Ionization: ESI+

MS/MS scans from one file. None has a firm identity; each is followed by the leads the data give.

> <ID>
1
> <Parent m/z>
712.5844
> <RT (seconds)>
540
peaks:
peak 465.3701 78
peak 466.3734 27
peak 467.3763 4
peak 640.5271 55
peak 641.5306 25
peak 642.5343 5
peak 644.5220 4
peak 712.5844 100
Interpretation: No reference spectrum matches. Formula candidates: C38H83NO8P+ 0.09.

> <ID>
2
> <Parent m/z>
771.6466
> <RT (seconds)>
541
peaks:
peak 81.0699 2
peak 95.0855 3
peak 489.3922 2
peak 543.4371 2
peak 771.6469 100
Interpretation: Tentative composition C47H88NaO6+.
Annotated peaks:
- 81.0699: C6H9+
- 95.0855: C7H11+
- 489.3922: C29H54NaO4+
- 543.4371: C33H60NaO4+
- 771.6469: C47H88NaO6+ precursor

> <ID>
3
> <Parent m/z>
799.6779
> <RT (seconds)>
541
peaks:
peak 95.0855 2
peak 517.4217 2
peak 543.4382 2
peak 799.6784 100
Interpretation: Tentative composition C49H92NaO6+.
Annotated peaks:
- 95.0855: C7H11+
- 517.4217: C31H58NaO4+
- 543.4382: C33H60NaO4+
- 799.6784: C49H92NaO6+ precursor

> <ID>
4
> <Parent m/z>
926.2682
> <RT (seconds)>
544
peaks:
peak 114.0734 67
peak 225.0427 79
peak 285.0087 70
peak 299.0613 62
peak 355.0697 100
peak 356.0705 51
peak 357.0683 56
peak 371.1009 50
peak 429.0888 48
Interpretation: Reads as siloxane background ion. Confidence 0.95.

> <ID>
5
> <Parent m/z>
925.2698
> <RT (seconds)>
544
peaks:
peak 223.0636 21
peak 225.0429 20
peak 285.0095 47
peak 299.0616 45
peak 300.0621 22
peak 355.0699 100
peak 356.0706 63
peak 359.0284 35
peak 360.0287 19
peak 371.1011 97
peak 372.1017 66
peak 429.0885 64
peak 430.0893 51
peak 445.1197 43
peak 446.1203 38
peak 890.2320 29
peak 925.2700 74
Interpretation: Reads as siloxane background ion. Confidence 0.95.

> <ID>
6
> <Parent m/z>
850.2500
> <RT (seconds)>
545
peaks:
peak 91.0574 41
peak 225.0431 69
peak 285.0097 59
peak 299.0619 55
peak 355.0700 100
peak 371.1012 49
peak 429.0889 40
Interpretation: Reads as siloxane background ion. Confidence 0.95.

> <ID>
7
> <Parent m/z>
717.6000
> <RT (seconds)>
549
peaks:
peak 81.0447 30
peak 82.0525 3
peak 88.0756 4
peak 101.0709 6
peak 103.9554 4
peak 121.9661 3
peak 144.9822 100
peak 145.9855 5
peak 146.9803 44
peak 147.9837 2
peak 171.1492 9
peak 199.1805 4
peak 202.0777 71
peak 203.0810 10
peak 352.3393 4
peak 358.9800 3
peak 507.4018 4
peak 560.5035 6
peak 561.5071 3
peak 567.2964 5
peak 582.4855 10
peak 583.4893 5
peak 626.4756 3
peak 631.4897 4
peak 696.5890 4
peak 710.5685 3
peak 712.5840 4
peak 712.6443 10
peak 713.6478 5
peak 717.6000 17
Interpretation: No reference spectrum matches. No confident formula. Small ions: 171.1492 C9H19N2O+, 101.0709 C4H9N2O+, 81.0447 C4H5N2+.

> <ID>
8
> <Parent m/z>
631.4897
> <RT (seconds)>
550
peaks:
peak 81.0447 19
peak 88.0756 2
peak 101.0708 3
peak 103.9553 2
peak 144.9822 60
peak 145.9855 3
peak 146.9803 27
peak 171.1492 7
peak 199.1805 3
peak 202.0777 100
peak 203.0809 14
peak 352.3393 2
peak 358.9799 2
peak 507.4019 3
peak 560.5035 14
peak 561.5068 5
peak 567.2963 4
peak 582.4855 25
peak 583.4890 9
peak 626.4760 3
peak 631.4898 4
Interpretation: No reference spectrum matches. No confident formula. Small ions: 171.1492 C9H19N2O+, 81.0447 C4H5N2+.

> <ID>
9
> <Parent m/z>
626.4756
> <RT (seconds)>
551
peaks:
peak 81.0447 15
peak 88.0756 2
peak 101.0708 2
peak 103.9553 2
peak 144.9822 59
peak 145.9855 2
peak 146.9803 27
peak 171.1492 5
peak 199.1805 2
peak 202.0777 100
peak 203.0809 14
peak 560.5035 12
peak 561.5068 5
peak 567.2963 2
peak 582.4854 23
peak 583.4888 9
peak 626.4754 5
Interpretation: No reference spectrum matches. No confident formula. Precursor loses CO2 to 582.4854. Small ions: 81.0447 C4H5N2+.

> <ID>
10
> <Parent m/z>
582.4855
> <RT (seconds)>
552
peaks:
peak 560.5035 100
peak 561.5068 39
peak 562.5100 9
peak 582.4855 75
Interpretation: Composition C36H65NNaO3+; not identified further. Another ion of the same compound would help confirm this. Some main peaks are unassigned, so the spectrum may be mixed.

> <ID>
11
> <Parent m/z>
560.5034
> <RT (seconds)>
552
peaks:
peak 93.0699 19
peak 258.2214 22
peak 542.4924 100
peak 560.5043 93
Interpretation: Composition C36H66NO3+; not identified further. Confidence 0.97.
Annotated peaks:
- 93.0699: C7H9+
- 258.2214: C18H28N+
- 542.4924: C36H64NO2+ loss of H2O
- 560.5043: C36H66NO3+ precursor

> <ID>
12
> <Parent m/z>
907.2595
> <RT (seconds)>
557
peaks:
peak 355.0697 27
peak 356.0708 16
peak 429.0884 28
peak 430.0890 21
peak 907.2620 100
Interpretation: Reads as siloxane background ion. Confidence 0.95.

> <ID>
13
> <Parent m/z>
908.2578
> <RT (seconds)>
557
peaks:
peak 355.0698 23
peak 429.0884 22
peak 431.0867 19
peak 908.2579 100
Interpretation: Reads as siloxane background ion. Confidence 0.95.

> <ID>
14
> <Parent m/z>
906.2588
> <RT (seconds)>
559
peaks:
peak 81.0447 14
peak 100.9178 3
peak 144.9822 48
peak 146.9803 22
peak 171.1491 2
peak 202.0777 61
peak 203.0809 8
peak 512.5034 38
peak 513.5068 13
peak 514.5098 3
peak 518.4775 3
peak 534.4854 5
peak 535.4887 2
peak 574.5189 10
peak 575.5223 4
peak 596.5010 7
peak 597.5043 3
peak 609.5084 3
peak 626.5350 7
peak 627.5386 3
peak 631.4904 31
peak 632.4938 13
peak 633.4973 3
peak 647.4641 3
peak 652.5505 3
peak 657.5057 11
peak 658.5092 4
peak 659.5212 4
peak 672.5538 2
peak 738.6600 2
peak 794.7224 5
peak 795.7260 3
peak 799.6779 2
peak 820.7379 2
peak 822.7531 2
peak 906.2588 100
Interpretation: Reads as siloxane background ion. A better scan would help confirm this. Confidence 0.93.

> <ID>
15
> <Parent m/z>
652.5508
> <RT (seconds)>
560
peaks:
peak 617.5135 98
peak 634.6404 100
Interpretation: Tentative composition C39H74NO6+.

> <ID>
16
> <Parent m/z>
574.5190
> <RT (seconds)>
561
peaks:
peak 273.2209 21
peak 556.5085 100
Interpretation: Composition C37H68NO3+; not identified further. Likely class: Sphingolipids. Confidence 0.98.
Annotated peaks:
- 273.2209: C19H29O+
- 556.5085: C37H66NO2+ loss of H2O
